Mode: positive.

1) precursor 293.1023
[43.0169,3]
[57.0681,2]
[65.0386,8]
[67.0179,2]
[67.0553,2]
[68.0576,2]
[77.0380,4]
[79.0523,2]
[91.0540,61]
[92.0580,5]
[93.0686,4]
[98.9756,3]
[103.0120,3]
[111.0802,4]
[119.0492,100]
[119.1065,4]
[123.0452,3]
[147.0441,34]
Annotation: Ion formula probably C15H17O6+. Likely class: Cinnamic acids and derivatives. Confidence 0.51. RT 1.7 min.
Peak formulas, by exact mass: 147.0441 C9H7O2+; 119.0492 C8H7O+; 93.0686 C7H9+; 91.0540 C7H7+; 65.0386 C5H5+

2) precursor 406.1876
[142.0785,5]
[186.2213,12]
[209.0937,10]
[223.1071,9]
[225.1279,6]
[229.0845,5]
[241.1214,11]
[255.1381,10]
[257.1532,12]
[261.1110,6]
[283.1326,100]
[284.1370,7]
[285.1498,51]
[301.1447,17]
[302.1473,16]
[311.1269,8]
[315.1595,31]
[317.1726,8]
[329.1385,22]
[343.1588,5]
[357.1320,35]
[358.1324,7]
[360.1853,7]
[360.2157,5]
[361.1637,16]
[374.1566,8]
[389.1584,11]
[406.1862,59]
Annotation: Likely calcium adduct ion: CaC17H34O8+. A better scan would help confirm this. Confidence 0.83. RT 1.7 min.

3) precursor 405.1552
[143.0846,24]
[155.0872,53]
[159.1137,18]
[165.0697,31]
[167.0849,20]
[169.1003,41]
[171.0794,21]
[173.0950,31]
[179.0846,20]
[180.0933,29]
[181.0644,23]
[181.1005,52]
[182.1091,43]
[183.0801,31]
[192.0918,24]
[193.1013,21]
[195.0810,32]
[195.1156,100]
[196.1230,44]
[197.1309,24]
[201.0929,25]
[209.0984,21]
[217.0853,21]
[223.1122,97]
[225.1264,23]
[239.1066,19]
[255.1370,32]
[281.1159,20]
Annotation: Ion formula probably C21H25O8+. Confidence 0.55. RT 1.8 min.
Peak formulas, by exact mass: 281.1159 C18H17O3+; 255.1370 C17H19O2+; 239.1066 C16H15O2+; 225.1264 C16H17O+; 223.1122 C16H15O+; 217.0853 C13H13O3+; 197.1309 C15H17+; 195.1156 C15H15+; 195.0810 C14H11O+; 193.1013 C15H13+; 183.0801 C13H11O+; 181.1005 C14H13+; 181.0644 C13H9O+; 179.0846 C14H11+; 173.0950 C12H13O+; 171.0794 C12H11O+; 169.1003 C13H13+; 167.0849 C13H11+; 165.0697 C13H9+; 143.0846 C11H11+
Candidates for C21H24O8 [M+H]+, with the chance of each: 0.40 CC(=O)OC1C=CC23OC(=O)C1(C)C2C(C(=O)O)C12CC(=O)C(CO)(CCC13)C2; 0.60 other

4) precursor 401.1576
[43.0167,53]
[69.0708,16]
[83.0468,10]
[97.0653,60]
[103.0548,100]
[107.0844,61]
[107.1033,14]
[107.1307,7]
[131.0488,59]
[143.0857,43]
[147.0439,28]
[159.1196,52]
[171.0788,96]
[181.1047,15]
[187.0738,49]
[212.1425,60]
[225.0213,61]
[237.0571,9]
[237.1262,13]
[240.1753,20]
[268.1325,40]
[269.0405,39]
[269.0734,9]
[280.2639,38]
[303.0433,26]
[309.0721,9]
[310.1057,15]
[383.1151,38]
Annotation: Fragments with one fitting formula: 143.0857 C11H11+, 103.0548 C8H7+, 97.0653 C6H9O+, 69.0708 C5H9+, 43.0167 C2H3O+. No confident formula. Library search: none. RT 1.8 min.

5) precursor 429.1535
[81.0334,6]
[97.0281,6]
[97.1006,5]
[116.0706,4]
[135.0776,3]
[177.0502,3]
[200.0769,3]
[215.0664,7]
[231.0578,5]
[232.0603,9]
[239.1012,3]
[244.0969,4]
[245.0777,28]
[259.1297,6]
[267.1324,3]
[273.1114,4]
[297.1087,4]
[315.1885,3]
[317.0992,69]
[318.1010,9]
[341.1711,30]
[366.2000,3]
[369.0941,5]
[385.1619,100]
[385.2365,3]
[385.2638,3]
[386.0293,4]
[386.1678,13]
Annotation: Ion formula probably C21H26NaO8+. A better scan would help confirm this. Confidence 0.74. RT 1.8 min.
Peak formulas, by exact mass: 385.1619 C20H26NaO6+ (loss of CO2); 369.0941 C18H18NaO7+ (loss of C3H8O); 341.1711 C19H26NaO4+ (loss of C2O4); 297.1087 C16H18NaO4+; 259.1297 C14H20NaO3+; 245.0777 C12H14NaO4+; 215.0664 C11H12NaO3+; 97.1006 C7H13+; 97.0281 C5H5O2+; 81.0334 C5H5O+

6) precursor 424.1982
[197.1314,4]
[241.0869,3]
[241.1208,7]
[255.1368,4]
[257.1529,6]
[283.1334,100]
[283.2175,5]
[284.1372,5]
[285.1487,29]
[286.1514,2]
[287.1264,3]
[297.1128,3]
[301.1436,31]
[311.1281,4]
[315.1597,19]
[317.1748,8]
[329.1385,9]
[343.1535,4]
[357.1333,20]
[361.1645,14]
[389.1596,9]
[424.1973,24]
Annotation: Likely metal adduct ion. Confidence 0.78. RT 1.9 min.

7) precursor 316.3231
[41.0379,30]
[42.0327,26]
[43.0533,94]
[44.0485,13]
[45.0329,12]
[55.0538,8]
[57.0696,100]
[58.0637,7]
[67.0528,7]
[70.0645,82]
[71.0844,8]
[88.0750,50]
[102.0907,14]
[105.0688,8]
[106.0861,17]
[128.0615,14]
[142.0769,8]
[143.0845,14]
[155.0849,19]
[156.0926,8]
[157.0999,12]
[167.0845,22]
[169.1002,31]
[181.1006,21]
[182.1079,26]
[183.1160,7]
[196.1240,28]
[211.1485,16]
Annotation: Likely formula C19H41NO2 ([M+H]+, ion C19H42NO2+). Likely class: Organonitrogen compounds. Confidence 0.89. RT 1.9 min.
Peak formulas, by exact mass: 106.0861 C4H12NO2+; 102.0907 C5H12NO+; 88.0750 C4H10NO+; 71.0844 C5H11+; 70.0645 C4H8N+; 67.0528 C5H7+; 58.0637 C3H8N+; 57.0696 C4H9+; 55.0538 C4H7+; 45.0329 C2H5O+; 44.0485 C2H6N+; 43.0533 C3H7+; 42.0327 C2H4N+; 41.0379 C3H5+
Candidates for C19H41NO2 [M+H]+, with the chance of each: 0.44 2-[2-hydroxyethyl(pentadecyl)amino]ethanol, CCCCCCCCCCCCCCCN(CCO)CCO; 0.04 2-[2-hydroxyethyl(13-methyltetradecyl)amino]ethanol, CC(C)CCCCCCCCCCCCN(CCO)CCO; 0.52 other

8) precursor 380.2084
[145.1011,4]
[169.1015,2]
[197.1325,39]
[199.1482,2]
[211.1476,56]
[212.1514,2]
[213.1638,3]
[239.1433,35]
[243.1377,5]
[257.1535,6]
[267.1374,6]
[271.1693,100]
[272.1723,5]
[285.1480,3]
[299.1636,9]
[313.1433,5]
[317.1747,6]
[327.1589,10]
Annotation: Likely formula C20H26O6 ([M+NH4]+, ion C20H30NO6+). Confidence 0.78. RT 1.9 min.
Peak formulas, by exact mass: 327.1589 C20H23O4+ (loss of 2 H2O + NH3); 317.1747 C19H25O4+ (loss of CH5NO2); 313.1433 C19H21O4+ (loss of CH9NO2); 299.1636 C19H23O3+ (loss of CH7NO3); 271.1693 C18H23O2+; 267.1374 C18H19O2+; 257.1535 C17H21O2+; 243.1377 C16H19O2+; 239.1433 C17H19O+; 211.1476 C16H19+; 197.1325 C15H17+; 145.1011 C11H13+

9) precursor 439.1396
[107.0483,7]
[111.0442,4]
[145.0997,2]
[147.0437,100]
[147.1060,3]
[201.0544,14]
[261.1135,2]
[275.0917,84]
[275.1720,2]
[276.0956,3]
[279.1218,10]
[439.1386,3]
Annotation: Ion formula probably C24H23O8+. Confidence 0.78. RT 2.0 min.
Peak formulas, by exact mass: 439.1386 C24H23O8+ precursor; 275.0917 C15H15O5+; 201.0544 C12H9O3+; 147.0437 C9H7O2+; 107.0483 C7H7O+

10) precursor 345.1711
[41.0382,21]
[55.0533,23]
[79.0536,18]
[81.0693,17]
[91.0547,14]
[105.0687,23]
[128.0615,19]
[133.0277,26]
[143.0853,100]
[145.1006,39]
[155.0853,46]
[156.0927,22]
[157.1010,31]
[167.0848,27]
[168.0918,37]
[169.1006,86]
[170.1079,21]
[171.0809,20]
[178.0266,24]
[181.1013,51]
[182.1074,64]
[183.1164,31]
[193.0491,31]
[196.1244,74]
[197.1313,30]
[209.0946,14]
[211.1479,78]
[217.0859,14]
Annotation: Ion formula probably C20H25O5+. Confidence 0.74. RT 2.0 min.
Peak formulas, by exact mass: 217.0859 C13H13O3+; 211.1479 C16H19+; 209.0946 C15H13O+; 197.1313 C15H17+; 193.0491 C10H9O4+; 183.1164 C14H15+; 181.1013 C14H13+; 171.0809 C12H11O+; 169.1006 C13H13+; 167.0848 C13H11+; 157.1010 C12H13+; 155.0853 C12H11+; 145.1006 C11H13+; 143.0853 C11H11+; 133.0277 C8H5O2+; 105.0687 C8H9+; 91.0547 C7H7+; 81.0693 C6H9+; 79.0536 C6H7+; 55.0533 C4H7+; 41.0382 C3H5+

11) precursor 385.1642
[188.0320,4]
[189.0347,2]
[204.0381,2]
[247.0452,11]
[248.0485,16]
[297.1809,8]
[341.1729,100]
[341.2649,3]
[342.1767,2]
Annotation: Ion formula probably C20H26NaO6+. A better scan would help confirm this. Confidence 0.70. RT 2.0 min.
Peak formulas, by exact mass: 341.1729 C19H26NaO4+ (loss of CO2); 297.1809 C18H26NaO2+ (loss of C2O4)
Candidates for C20H26O6 [M+Na]+, with the chance of each: 0.18 Eremantholide B, CCC(C)C1(O)OC2CC3(C)OC(=CC3=O)C(C)=CC3OC(=O)C1(C)C32; 0.82 other

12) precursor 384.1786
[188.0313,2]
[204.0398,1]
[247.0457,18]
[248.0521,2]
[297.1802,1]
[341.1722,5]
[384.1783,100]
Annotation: Likely formula C20H27NO5 ([M+Na]+, ion C20H27NNaO5+). Confidence 0.73. RT 2.0 min.
Peak formulas, by exact mass: 384.1783 C20H27NNaO5+ precursor; 341.1722 C19H26NaO4+ (loss of HNCO); 248.0521 C10H11NNaO5+; 188.0313 C8H7NNaO3+

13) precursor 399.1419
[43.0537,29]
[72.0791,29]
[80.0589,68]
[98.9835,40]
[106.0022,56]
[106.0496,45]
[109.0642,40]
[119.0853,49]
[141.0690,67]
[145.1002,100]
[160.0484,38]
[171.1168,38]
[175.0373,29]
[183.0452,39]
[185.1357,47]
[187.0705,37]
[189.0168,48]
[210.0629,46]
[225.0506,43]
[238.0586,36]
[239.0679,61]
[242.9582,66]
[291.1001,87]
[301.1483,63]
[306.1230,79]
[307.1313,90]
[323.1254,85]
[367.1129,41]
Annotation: Ion formula probably C20H24NaO7+. Confidence 0.71. RT 2.0 min.
Peak formulas, by exact mass: 367.1129 C19H20NaO6+ (loss of CH4O); 225.0506 C12H10NaO3+; 171.1168 C13H15+; 145.1002 C11H13+; 141.0690 C11H9+; 119.0853 C9H11+; 109.0642 C7H9O+; 43.0537 C3H7+

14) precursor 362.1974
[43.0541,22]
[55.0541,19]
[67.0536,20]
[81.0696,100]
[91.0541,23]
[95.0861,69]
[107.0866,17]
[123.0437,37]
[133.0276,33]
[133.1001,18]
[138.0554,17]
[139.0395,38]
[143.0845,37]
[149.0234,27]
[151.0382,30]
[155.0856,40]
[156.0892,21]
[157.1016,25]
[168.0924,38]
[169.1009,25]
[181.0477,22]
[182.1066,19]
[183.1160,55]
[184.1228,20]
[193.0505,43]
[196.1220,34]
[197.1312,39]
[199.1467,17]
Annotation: Ion formula probably C20H28NO5+. Confidence 0.54. RT 2.0 min.
Peak formulas, by exact mass: 199.1467 C15H19+; 197.1312 C15H17+; 193.0505 C10H9O4+; 183.1160 C14H15+; 181.0477 C9H9O4+; 169.1009 C13H13+; 157.1016 C12H13+; 155.0856 C12H11+; 151.0382 C8H7O3+; 149.0234 C8H5O3+; 143.0845 C11H11+; 139.0395 C7H7O3+; 138.0554 C7H8NO2+; 133.1001 C10H13+; 133.0276 C8H5O2+; 123.0437 C7H7O2+; 95.0861 C7H11+; 91.0541 C7H7+; 81.0696 C6H9+; 67.0536 C5H7+; 55.0541 C4H7+; 43.0541 C3H7+

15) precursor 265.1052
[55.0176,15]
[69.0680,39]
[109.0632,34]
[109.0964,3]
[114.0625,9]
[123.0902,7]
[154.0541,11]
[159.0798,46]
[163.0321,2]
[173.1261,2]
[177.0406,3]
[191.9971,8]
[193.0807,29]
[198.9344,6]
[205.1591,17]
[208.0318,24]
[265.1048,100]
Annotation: Ion formula probably C12H18NaO5+. A better scan would help confirm this. RT 2.0 min.

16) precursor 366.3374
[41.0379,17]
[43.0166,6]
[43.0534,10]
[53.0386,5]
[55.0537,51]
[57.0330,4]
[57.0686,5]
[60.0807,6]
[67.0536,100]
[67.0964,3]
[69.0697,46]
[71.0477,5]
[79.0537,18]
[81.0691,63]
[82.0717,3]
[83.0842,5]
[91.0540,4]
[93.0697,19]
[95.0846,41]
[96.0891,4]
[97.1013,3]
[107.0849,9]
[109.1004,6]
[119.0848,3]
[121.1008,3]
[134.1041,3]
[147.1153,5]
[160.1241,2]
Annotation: Likely formula C23H44NO2 ([M]+, ion C23H44NO2+). Confidence 0.72. RT 2.0 min.
Peak formulas, by exact mass: 147.1153 C11H15+; 109.1004 C8H13+; 107.0849 C8H11+; 95.0846 C7H11+; 93.0697 C7H9+; 91.0540 C7H7+; 83.0842 C6H11+; 81.0691 C6H9+; 79.0537 C6H7+; 71.0477 C4H7O+; 69.0697 C5H9+; 67.0536 C5H7+; 60.0807 C3H10N+; 57.0686 C4H9+; 55.0537 C4H7+; 53.0386 C4H5+; 43.0534 C3H7+; 43.0166 C2H3O+; 41.0379 C3H5+

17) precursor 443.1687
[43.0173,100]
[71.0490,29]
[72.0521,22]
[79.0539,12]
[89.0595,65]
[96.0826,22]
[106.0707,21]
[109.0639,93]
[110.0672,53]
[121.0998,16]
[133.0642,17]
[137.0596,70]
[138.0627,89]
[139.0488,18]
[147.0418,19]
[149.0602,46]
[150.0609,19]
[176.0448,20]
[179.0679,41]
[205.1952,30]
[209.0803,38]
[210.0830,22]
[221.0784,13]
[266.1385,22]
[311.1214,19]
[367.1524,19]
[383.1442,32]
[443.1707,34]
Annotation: Losses from the precursor: C2H4O2 to 383.1442. Fragments with one fitting formula: 89.0595 C4H9O2+, 79.0539 C6H7+, 43.0173 C2H3O+. Often a marker: 89.0595 (polyethylene glycol unit); isomers are possible. No confident formula. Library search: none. RT 2.1 min.

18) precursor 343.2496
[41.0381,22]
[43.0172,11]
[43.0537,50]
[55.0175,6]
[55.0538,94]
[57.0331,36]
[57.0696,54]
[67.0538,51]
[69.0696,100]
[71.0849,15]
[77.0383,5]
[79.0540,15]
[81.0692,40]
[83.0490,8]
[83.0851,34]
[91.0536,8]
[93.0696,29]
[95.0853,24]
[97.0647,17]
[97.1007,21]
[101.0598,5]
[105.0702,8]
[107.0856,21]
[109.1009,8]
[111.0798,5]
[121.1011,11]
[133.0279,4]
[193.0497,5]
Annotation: Likely formula C19H34O5 ([M+H]+, ion C19H35O5+). A better scan would help confirm this. Confidence 0.81. RT 2.1 min.
Peak formulas, by exact mass: 133.0279 C8H5O2+; 121.1011 C9H13+; 111.0798 C7H11O+; 109.1009 C8H13+; 107.0856 C8H11+; 105.0702 C8H9+; 101.0598 C5H9O2+; 97.1007 C7H13+; 97.0647 C6H9O+; 95.0853 C7H11+; 93.0696 C7H9+; 91.0536 C7H7+; 83.0851 C6H11+; 83.0490 C5H7O+; 81.0692 C6H9+; 79.0540 C6H7+; 77.0383 C6H5+; 71.0849 C5H11+; 69.0696 C5H9+; 67.0538 C5H7+; 57.0696 C4H9+; 57.0331 C3H5O+; 55.0538 C4H7+; 55.0175 C3H3O+; 43.0537 C3H7+; 43.0172 C2H3O+; 41.0381 C3H5+

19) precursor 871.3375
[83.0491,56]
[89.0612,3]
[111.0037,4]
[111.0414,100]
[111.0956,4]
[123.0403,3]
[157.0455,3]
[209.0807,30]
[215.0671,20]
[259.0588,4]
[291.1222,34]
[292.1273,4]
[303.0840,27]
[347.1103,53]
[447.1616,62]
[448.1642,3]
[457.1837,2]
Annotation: Ion formula probably C42H56NaO18+. Likely class: Benzodioxoles. Confidence 0.89. RT 2.1 min.
Peak formulas, by exact mass: 291.1222 C16H19O5+; 215.0671 C11H12NaO3+; 209.0807 C11H13O4+; 111.0414 C4H8NaO2+; 83.0491 C5H7O+

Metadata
Organism: Thapsia garganica
Preparation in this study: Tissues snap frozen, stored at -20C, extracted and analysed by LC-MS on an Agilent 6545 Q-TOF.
Project: Thapsia Chemical Defense
Tags: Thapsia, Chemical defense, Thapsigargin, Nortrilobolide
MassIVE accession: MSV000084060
